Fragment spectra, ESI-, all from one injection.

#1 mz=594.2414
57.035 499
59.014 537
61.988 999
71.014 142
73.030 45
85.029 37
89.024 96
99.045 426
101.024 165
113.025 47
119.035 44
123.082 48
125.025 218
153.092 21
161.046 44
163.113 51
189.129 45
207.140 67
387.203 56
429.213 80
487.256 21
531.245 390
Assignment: Tentative formulas, best first: C25H40NO15- (score 0.74, explains 100%); C26H44NO10S2- (score 0.11, explains 100%). Under C25H40NO15-: fragments: 429.213 C21H33O9-, 387.203 C19H31O8-, 207.140 C13H19O2-, 189.129 C13H17O-, 163.113 C11H15O-, 161.046 C6H9O5-, 125.025 C6H5O3-, 123.082 C8H11O-, 119.035 C4H7O4-, 113.025 C5H5O3-, 101.024 C4H5O3-, 99.045 C5H7O2-, 89.024 C3H5O3-, 73.030 C3H5O2-, 71.014 C3H3O2-, 59.014 C2H3O2-, 57.035 C3H5O-. Energy setting: 27.5.

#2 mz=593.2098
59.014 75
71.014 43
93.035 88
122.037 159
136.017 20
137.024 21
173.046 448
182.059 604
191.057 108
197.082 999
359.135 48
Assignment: Tentative formulas, best first: C25H37O16- (score 0.78, explains 94%). Under C25H37O16-: assigned ions: 359.135 C16H23O9-, 197.082 C10H13O4-, 191.057 C7H11O6-, 173.046 C7H9O5-, 93.035 C6H5O-, 71.014 C3H3O2-, 59.014 C2H3O2-. Energy setting: 27.5.

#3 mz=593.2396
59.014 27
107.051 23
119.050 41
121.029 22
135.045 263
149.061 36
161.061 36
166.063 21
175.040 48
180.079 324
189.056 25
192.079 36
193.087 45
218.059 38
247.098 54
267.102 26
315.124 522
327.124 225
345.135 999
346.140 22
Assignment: Tentative composition C33H37O10-. Estimated probability 0.62. Energy setting: 27.5.
Annotated peaks: 119.050 = C8H7O-; 135.045 = C8H7O2-; 175.040 = C10H7O3-; 180.079 = C10H12O3-•; 193.087 = C11H13O3-; 247.098 = C14H15O4-; 315.124 = C18H19O5-; 327.124 = C19H19O5-; 345.135 = C19H21O6-

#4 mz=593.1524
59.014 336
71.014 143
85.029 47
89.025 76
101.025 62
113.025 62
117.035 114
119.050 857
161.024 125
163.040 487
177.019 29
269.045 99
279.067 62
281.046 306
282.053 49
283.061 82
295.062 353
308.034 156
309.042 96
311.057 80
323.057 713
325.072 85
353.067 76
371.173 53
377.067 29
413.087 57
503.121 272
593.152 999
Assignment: C27H29O15-; most likely C27H30O15 as [M-H]-. No structure assigned. Estimated probability 0.99. Energy setting: 27.5.
Candidates for C27H30O15 [M-H]-, with the chance of each: 0.07 Meloside A, O=c1cc(-c2ccc(O)cc2)oc2cc(O)c(C3OC(CO)C(O)C(O)C3OC3OC(CO)C(O)C(O)C3O)c(O)c12; 0.04 Saponarin, O=c1cc(-c2ccc(O)cc2)oc2cc(OC3OC(CO)C(O)C(O)C3O)c(C3OC(CO)C(O)C(O)C3O)c(O)c12; 0.89 other
Annotated peaks: 59.014 = C2H3O2-; 71.014 = C3H3O2-; 85.029 = C4H5O2-; 89.025 = C3H5O3-; 101.025 = C4H5O3-; 113.025 = C5H5O3-; 117.035 = C8H5O-; 119.050 = C8H7O-; 161.024 = C9H5O3-; 163.040 = C9H7O3-; 269.045 = C15H9O5-; 279.067 = C17H11O4-; 281.046 = C16H9O5-; 283.061 = C16H11O5-; 295.062 = C17H11O5-; 311.057 = C17H11O6-; 323.057 = C18H11O6-; 325.072 = C18H13O6-; 353.067 = C19H13O7-; 413.087 = C21H17O9-; 503.121 = C24H23O12- (C3H6O3 lost); 593.152 = C27H29O15- (precursor)

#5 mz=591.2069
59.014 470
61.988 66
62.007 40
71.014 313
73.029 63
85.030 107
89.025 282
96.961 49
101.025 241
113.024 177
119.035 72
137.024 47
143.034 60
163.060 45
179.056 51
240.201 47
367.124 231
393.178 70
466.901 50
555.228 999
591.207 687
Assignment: Low-mass fragments fit 113.024 C5H5O3-, 101.025 C4H5O3-, 89.025 C3H5O3-, 85.030 C4H5O2-, 73.029 C3H5O2-, 71.014 C3H3O2-, 59.014 C2H3O2-. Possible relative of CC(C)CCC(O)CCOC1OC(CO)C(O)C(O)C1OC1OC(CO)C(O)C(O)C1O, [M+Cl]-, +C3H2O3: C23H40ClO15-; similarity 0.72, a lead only. Energy setting: 27.5.

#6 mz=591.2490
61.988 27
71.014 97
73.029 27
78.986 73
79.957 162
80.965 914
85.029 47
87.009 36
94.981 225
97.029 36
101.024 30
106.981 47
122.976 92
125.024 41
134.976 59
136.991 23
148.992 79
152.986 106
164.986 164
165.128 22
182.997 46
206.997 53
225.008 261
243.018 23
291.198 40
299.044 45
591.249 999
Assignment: C27H43O12S-; most likely C27H44O12S as [M-H]-. No structure assigned. Estimated probability 0.77. Energy setting: 27.5.
Annotated peaks: 71.014 = C3H3O2-; 78.986 = CH3O2S-; 80.965 = HO3S-; 85.029 = C4H5O2-; 94.981 = CH3O3S-; 106.981 = C2H3O3S-; 122.976 = C2H3O4S-; 125.024 = C6H5O3-; 134.976 = C3H3O4S-; 148.992 = C4H5O4S-; 152.986 = C3H5O5S-; 164.986 = C4H5O5S-; 182.997 = C4H7O6S-; 206.997 = C6H7O6S-; 225.008 = C6H9O7S-; 291.198 = C18H27O3-; 299.044 = C9H15O9S-; 591.249 = C27H43O12S- (precursor)

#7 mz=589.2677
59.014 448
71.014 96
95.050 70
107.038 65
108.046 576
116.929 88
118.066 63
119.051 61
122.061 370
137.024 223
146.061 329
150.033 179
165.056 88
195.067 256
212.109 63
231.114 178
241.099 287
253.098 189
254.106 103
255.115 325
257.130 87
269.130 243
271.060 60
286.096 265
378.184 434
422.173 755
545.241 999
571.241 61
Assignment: Low-mass fragments fit 118.066 C8H8N-, 108.046 C6H6NO-, 95.050 C6H7O-, 71.014 C3H3O2-, 59.014 C2H3O2-. Energy setting: 27.5.

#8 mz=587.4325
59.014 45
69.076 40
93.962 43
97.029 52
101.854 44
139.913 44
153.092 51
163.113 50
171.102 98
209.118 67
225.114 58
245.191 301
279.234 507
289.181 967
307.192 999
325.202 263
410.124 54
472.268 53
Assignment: Tentative composition C36H59O6-. Estimated probability 0.81. Energy setting: 27.5.
Annotated peaks: 59.014 = C2H3O2-; 97.029 = C5H5O2-; 153.092 = C9H13O2-; 163.113 = C11H15O-; 171.102 = C9H15O3-; 209.118 = C12H17O3-; 225.114 = C12H17O4-; 245.191 = C17H25O-; 279.234 = C18H31O2-; 289.181 = C18H25O3-; 307.192 = C18H27O4-; 325.202 = C18H29O5-

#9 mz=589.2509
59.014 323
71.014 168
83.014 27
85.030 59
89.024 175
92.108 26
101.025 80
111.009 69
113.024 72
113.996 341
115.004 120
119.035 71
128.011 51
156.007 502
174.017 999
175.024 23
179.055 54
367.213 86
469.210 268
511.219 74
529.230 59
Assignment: Tentative composition C27H41O14-. Estimated probability 0.71. Energy setting: 27.5.
Annotated peaks: 59.014 = C2H3O2-; 71.014 = C3H3O2-; 85.030 = C4H5O2-; 89.024 = C3H5O3-; 101.025 = C4H5O3-; 111.009 = C5H3O3-; 113.024 = C5H5O3-; 113.996 = C4H2O4-•; 115.004 = C4H3O4-; 119.035 = C4H7O4-; 156.007 = C6H4O5-•; 174.017 = C6H6O6-•; 179.055 = C6H11O6-; 367.213 = C20H31O6-; 469.210 = C23H33O10-; 511.219 = C25H35O11- (C2H6O3 lost); 529.230 = C25H37O12- (C2H4O2 lost)

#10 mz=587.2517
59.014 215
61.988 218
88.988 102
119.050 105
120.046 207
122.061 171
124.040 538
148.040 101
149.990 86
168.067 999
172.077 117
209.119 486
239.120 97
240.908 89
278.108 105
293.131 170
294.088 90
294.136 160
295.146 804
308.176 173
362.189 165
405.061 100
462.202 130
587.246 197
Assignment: Tentative composition C32H35N4O7-. Estimated probability 0.51. Energy setting: 27.5.
Annotated peaks: 59.014 = C2H3O2-; 88.988 = C2HO4-; 119.050 = C8H7O-; 120.046 = C7H6NO-; 122.061 = C7H8NO-; 124.040 = C6H6NO2-; 148.040 = C8H6NO2-; 168.067 = C8H10NO3-; 172.077 = C11H10NO-; 209.119 = C12H17O3-; 239.120 = C15H15N2O-; 294.088 = C16H12N3O3-; 294.136 = C15H20NO5-; 295.146 = C18H19N2O2-; 308.176 = C19H22N3O-; 362.189 = C24H26O3-•; 405.061 = C20H11N3O7-•; 462.202 = C26H28N3O5-; 587.246 = C32H35N4O7- (precursor)

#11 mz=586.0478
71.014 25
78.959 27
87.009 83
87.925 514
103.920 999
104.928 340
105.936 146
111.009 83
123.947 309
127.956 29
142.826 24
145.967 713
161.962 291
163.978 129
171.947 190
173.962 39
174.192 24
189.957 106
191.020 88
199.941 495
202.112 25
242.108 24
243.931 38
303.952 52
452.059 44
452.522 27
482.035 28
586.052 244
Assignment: Reads as inorganic or metal-containing ion. Estimated probability 0.80. Energy setting: 27.5.

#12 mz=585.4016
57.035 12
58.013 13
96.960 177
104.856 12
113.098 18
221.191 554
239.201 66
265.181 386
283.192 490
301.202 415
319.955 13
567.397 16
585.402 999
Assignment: Tentative formulas, best first: C32H57O9- (score 0.81, explains 76%); C33H53N4O5- (score 0.16, explains 76%). Under C32H57O9-: assigned ions: 301.202 C16H29O5-, 283.192 C16H27O4-, 265.181 C16H25O3-, 239.201 C15H27O2-, 221.191 C15H25O-. Energy setting: 27.5.

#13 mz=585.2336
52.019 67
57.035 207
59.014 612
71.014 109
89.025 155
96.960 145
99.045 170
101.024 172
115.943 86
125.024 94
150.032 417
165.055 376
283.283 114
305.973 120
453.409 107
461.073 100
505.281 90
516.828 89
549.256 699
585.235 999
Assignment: Precursor loses HCl to 549.256. Low-mass fragments fit 125.024 C6H5O3-, 101.024 C4H5O3-, 99.045 C5H7O2-, 89.025 C3H5O3-, 71.014 C3H3O2-, 59.014 C2H3O2-, 57.035 C3H5O-. Energy setting: 27.5.

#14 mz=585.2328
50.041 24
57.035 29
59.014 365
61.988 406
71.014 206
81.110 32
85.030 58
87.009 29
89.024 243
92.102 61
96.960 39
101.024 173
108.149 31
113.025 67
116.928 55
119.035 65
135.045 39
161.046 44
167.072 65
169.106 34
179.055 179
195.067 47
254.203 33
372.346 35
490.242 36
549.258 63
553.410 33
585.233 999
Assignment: Precursor loses HCl to 549.258. Low-mass fragments fit 167.072 C9H11O3-, 119.035 C4H7O4-, 113.025 C5H5O3-, 101.024 C4H5O3-, 89.024 C3H5O3-, 87.009 C3H3O3-, 85.030 C4H5O2-, 71.014 C3H3O2-, 59.014 C2H3O2-, 57.035 C3H5O-. Energy setting: 27.5.

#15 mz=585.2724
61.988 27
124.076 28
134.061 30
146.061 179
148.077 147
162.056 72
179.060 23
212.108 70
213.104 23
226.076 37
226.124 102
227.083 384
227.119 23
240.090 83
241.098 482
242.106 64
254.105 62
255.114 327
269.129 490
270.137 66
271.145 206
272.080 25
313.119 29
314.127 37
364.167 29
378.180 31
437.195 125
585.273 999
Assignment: Tentative composition C33H37N4O6-. Estimated probability 0.86. Energy setting: 27.5.
Annotated peaks: 124.076 = C7H10NO-; 134.061 = C8H8NO-; 146.061 = C9H8NO-; 148.077 = C9H10NO-; 162.056 = C9H8NO2-; 212.108 = C14H14NO-; 213.104 = C13H13N2O-; 226.124 = C15H16NO-; 227.083 = C13H11N2O2-; 227.119 = C14H15N2O-; 240.090 = C14H12N2O2-•; 241.098 = C14H13N2O2-; 242.106 = C14H14N2O2-•; 254.105 = C15H14N2O2-•; 255.114 = C15H15N2O2-; 269.129 = C16H17N2O2-; 270.137 = C16H18N2O2-•; 271.145 = C16H19N2O2-; 313.119 = C17H17N2O4-; 364.167 = C21H22N3O3-; 437.195 = C24H27N3O5-•; 585.273 = C33H37N4O6- (precursor)

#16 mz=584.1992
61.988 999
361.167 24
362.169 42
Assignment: No confident match or formula. Energy setting: 27.5.

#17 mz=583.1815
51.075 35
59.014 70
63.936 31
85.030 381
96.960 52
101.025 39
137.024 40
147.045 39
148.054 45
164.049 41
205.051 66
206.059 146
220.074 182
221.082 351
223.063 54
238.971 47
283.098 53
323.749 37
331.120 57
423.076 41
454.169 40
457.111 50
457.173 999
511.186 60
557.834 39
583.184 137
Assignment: Low-mass fragments fit 85.030 C4H5O2-, 59.014 C2H3O2-. Energy setting: 27.5.

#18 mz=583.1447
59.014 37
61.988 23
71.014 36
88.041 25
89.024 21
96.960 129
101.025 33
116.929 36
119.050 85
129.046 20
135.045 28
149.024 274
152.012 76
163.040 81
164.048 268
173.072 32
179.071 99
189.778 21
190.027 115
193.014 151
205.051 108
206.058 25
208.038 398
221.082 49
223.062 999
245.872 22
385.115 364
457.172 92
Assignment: Tentative formulas, best first: C29H27O13- (score 0.86, explains 86%). The first would be C29H28O13 as [M-H]-. Under C29H27O13-: main product ions: 385.115 C17H21O10-, 223.062 C11H11O5-, 221.082 C12H13O4-, 205.051 C11H9O4-, 193.014 C9H5O5-, 179.071 C10H11O3-, 163.040 C9H7O3-, 149.024 C8H5O3-, 119.050 C8H7O-. Energy setting: 27.5.

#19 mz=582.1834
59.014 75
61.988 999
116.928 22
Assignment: Low-mass fragments fit 59.014 C2H3O2-. Energy setting: 27.5.

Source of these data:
Species named by the depositors: Cycas revoluta
Acquired on: Q Exactive
Title: Reference metabolome of Cycas revoluta, several tissues, redundant spectra removed
